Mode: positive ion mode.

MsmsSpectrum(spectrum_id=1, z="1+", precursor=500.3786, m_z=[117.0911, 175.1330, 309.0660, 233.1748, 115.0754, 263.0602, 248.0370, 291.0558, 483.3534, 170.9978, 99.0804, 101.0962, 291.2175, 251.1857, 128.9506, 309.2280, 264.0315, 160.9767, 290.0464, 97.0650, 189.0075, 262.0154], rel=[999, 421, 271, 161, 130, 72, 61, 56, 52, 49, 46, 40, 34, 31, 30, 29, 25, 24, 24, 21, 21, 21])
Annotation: [M+NH4]+ of C24H50O9; probably PPG (8), CC(O)COC(C)COC(C)COC(C)COC(C)COC(C)COC(C)COC(C)CO or a near isomer. Class: Organooxygen compounds. Confidence 0.82. Observed at 476 s.
Peaks: 99.0804: C6H11O+ | 115.0754: C6H11O2+ | 117.0911: C6H13O2+ | 175.1330: C9H19O3+ | 233.1748: C12H25O4+ | 483.3534: C24H51O9+
Possible structures for C24H50O9 [M+NH4]+ (probability): PPG (8), CC(O)COC(C)COC(C)COC(C)COC(C)COC(C)COC(C)COC(C)CO: 0.39 | other: 0.61

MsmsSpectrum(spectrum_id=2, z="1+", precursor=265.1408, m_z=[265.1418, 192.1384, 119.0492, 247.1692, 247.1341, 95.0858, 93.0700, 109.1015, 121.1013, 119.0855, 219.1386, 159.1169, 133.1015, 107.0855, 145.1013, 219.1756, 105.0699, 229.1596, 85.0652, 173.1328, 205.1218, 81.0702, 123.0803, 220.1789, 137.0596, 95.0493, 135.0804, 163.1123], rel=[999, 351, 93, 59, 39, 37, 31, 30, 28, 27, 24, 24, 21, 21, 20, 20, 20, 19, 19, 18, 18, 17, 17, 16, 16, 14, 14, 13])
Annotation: Best ion formula, uncertain: C13H22NaO4+. Observed at 474 s.

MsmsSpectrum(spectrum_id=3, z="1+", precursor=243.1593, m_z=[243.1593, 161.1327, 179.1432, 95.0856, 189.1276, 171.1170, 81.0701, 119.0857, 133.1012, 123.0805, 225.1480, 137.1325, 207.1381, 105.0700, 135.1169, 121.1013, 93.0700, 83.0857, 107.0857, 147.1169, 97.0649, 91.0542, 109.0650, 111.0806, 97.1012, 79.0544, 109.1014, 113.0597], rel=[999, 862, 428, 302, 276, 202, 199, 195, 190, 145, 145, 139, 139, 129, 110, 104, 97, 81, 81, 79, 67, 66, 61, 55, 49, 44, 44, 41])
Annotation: A weak lead: FA 13:2;O2, C13H22O4, [M+H]+. Confidence 0.51. Observed at 472 s.
Peaks: 79.0544: C6H7+ | 81.0701: C6H9+ | 83.0857: C6H11+ | 91.0542: C7H7+ | 93.0700: C7H9+ | 95.0856: C7H11+ | 97.0649: C6H9O+ | 97.1012: C7H13+ | 105.0700: C8H9+ | 107.0857: C8H11+ | 109.0650: C7H9O+ | 109.1014: C8H13+ | 111.0806: C7H11O+ | 113.0597: C6H9O2+ | 119.0857: C9H11+ | 121.1013: C9H13+ | 123.0805: C8H11O+ | 133.1012: C10H13+ | 135.1169: C10H15+ | 137.1325: C10H17+ | 147.1169: C11H15+ | 161.1327: C12H17+ | 171.1170: C13H15+ | 179.1432: C12H19O+ | 189.1276: C13H17O+ | 207.1381: C13H19O2+ | 225.1480: C13H21O3+ | 243.1593: precursor

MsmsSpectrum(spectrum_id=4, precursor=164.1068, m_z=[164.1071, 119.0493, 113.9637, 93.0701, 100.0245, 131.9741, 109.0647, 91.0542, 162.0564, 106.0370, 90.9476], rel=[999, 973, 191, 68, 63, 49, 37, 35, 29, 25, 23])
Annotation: The ion is C10H14NO+. This scan alone may not settle the call. Confidence 0.98. Observed at 477 s.
Peaks: 93.0701: C7H9+ | 119.0493: C8H7O+ | 164.1071: precursor

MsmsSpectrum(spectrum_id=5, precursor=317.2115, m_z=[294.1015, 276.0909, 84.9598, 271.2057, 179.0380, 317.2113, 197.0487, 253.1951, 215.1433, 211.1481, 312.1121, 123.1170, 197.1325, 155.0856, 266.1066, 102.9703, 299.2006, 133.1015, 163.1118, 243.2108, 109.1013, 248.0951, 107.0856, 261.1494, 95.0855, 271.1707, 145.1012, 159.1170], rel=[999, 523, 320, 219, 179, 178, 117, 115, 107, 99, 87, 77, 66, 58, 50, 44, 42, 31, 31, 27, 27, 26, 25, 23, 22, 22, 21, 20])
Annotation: Likely formula C20H28O3 ([M+H]+, ion C20H29O3+). Some main peaks are unassigned, so the spectrum may be mixed. Observed at 478 s.

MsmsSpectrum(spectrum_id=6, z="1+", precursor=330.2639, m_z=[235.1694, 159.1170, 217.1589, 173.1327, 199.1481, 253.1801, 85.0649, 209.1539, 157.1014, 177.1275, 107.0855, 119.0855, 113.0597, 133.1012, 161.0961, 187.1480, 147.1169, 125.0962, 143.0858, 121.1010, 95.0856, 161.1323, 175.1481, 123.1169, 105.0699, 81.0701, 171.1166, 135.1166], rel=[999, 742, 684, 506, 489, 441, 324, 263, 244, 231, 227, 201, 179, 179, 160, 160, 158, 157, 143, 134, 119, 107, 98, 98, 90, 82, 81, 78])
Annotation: Likely formula C18H32O4 ([M+NH4]+, ion C18H36NO4+). Confidence 0.90. Observed at 488 s.
Peaks: 81.0701: C6H9+ | 85.0649: C5H9O+ | 95.0856: C7H11+ | 105.0699: C8H9+ | 107.0855: C8H11+ | 113.0597: C6H9O2+ | 119.0855: C9H11+ | 121.1010: C9H13+ | 123.1169: C9H15+ | 125.0962: C8H13O+ | 133.1012: C10H13+ | 135.1166: C10H15+ | 143.0858: C11H11+ | 147.1169: C11H15+ | 157.1014: C12H13+ | 159.1170: C12H15+ | 161.0961: C11H13O+ | 161.1323: C12H17+ | 171.1166: C13H15+ | 173.1327: C13H17+ | 175.1481: C13H19+ | 177.1275: C12H17O+ | 199.1481: C15H19+ | 217.1589: C15H21O+ | 235.1694: C15H23O2+ | 253.1801: C15H25O3+

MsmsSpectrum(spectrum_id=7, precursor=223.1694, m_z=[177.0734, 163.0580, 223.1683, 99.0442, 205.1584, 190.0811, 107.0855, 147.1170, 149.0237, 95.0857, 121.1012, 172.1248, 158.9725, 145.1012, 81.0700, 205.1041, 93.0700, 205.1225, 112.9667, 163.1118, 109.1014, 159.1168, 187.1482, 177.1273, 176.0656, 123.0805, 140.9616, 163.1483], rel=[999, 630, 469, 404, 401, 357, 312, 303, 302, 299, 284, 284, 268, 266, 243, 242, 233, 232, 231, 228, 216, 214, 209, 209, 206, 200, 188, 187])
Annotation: Likely formula C14H22O2 ([M+H]+, ion C14H23O2+). Confidence 0.84. Observed at 470 s.
Peaks: 81.0700: C6H9+ | 93.0700: C7H9+ | 95.0857: C7H11+ | 99.0442: C5H7O2+ | 107.0855: C8H11+ | 109.1014: C8H13+ | 121.1012: C9H13+ | 123.0805: C8H11O+ | 145.1012: C11H13+ | 147.1170: C11H15+ | 159.1168: C12H15+ | 163.1118: C11H15O+ | 163.1483: C12H19+ | 172.1248: C13H16+• | 177.1273: C12H17O+ | 187.1482: C14H19+ | 205.1584: C14H21O+ | 223.1683: precursor

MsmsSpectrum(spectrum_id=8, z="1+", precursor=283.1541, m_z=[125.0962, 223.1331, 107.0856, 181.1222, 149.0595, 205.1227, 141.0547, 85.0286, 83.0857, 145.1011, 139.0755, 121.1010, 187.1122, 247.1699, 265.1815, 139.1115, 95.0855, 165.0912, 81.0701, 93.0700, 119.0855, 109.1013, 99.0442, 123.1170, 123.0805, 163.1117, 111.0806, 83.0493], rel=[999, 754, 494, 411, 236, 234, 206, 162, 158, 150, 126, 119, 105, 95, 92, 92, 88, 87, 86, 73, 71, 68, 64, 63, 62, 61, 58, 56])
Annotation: Likely formula C15H22O5 ([M+H]+, ion C15H23O5+). Confidence 0.88. Observed at 486 s.
Peaks: 81.0701: C6H9+ | 83.0493: C5H7O+ | 83.0857: C6H11+ | 85.0286: C4H5O2+ | 93.0700: C7H9+ | 95.0855: C7H11+ | 99.0442: C5H7O2+ | 107.0856: C8H11+ | 109.1013: C8H13+ | 111.0806: C7H11O+ | 119.0855: C9H11+ | 121.1010: C9H13+ | 123.0805: C8H11O+ | 123.1170: C9H15+ | 125.0962: C8H13O+ | 139.0755: C8H11O2+ | 139.1115: C9H15O+ | 141.0547: C7H9O3+ | 145.1011: C11H13+ | 149.0595: C9H9O2+ | 163.1117: C11H15O+ | 165.0912: C10H13O2+ | 181.1222: C11H17O2+ | 187.1122: C13H15O+ | 205.1227: C13H17O2+ | 223.1331: C13H19O3+

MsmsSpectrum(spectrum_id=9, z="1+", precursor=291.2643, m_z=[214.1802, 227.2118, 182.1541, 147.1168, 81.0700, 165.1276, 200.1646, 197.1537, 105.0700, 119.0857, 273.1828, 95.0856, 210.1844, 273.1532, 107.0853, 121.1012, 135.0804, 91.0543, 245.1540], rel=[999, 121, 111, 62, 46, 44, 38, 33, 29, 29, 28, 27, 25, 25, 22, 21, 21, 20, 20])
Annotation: Tentative formulas, best first: C15H35N2O3+ (score 0.15, explains 66%). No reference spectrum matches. Observed at 466 s.

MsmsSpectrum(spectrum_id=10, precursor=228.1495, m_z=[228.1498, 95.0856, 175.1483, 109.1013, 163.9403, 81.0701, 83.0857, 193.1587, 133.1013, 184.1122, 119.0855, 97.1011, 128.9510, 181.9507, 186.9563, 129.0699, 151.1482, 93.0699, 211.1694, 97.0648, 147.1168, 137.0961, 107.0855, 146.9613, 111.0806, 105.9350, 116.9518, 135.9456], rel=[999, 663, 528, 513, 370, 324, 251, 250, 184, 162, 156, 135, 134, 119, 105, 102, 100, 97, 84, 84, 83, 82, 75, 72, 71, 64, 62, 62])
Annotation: Best ion formula, uncertain: C14H18N3+. Confidence 0.76. Observed at 481 s.
Peaks: 81.0701: C6H9+ | 83.0857: C6H11+ | 93.0699: C7H9+ | 95.0856: C7H11+ | 97.1011: C7H13+ | 107.0855: C8H11+ | 109.1013: C8H13+ | 119.0855: C9H11+ | 129.0699: C10H9+ | 133.1013: C10H13+ | 147.1168: C11H15+ | 184.1122: C13H14N+ | 228.1498: precursor

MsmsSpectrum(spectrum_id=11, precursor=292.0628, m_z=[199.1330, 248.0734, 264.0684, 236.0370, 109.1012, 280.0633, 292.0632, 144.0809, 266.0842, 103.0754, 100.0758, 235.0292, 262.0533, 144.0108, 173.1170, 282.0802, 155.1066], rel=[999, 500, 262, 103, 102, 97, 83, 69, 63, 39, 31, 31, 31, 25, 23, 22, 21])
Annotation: Likely metal adduct ion. Confidence 0.55. Observed at 477 s.

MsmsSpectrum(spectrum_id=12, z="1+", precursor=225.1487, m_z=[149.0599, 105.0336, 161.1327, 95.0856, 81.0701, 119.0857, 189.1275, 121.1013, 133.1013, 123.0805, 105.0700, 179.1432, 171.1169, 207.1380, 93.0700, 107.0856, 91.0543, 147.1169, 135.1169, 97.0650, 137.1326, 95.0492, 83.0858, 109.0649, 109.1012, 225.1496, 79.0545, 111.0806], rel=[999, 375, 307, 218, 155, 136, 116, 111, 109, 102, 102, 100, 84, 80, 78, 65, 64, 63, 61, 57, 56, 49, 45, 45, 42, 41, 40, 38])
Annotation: Likely formula C13H20O3 ([M+H]+, ion C13H21O3+). Confidence 0.97. Observed at 473 s.
Peaks: 79.0545: C6H7+ | 81.0701: C6H9+ | 83.0858: C6H11+ | 91.0543: C7H7+ | 93.0700: C7H9+ | 95.0492: C6H7O+ | 95.0856: C7H11+ | 97.0650: C6H9O+ | 105.0336: C7H5O+ | 105.0700: C8H9+ | 107.0856: C8H11+ | 109.0649: C7H9O+ | 109.1012: C8H13+ | 119.0857: C9H11+ | 121.1013: C9H13+ | 123.0805: C8H11O+ | 133.1013: C10H13+ | 135.1169: C10H15+ | 137.1326: C10H17+ | 147.1169: C11H15+ | 161.1327: C12H17+ | 171.1169: C13H15+ | 179.1432: C12H19O+ | 189.1275: C13H17O+ | 207.1380: C13H19O2+ | 225.1496: precursor

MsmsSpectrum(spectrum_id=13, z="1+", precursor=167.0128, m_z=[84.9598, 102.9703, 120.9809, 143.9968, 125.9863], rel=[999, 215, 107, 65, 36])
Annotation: Likely inorganic or metal-containing ion. Confidence 0.80. Observed at 468 s.

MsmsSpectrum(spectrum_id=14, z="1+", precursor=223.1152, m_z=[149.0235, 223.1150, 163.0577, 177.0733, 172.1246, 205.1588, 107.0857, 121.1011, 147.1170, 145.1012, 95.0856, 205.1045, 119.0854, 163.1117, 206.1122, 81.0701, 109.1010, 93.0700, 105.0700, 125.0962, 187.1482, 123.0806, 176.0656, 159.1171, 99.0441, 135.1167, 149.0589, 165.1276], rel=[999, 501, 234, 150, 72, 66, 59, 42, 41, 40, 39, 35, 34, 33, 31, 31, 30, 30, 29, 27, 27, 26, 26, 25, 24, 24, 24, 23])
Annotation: The ion is C13H19OS+. This scan alone may not settle the call. Some main peaks are unassigned, so the spectrum may be mixed. Observed at 487 s.

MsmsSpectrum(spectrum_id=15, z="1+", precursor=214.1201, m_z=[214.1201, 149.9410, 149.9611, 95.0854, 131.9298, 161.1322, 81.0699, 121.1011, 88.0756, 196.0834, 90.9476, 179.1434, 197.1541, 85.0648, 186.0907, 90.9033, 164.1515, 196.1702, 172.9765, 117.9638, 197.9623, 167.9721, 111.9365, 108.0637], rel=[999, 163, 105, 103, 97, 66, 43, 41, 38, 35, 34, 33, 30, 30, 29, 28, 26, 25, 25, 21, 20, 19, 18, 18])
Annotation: Best ion formula, uncertain: C12H17NNaO+. This scan alone may not settle the call. Observed at 481 s.

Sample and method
Source given for the study: environmental samples
Acquired on: Q Exactive
Study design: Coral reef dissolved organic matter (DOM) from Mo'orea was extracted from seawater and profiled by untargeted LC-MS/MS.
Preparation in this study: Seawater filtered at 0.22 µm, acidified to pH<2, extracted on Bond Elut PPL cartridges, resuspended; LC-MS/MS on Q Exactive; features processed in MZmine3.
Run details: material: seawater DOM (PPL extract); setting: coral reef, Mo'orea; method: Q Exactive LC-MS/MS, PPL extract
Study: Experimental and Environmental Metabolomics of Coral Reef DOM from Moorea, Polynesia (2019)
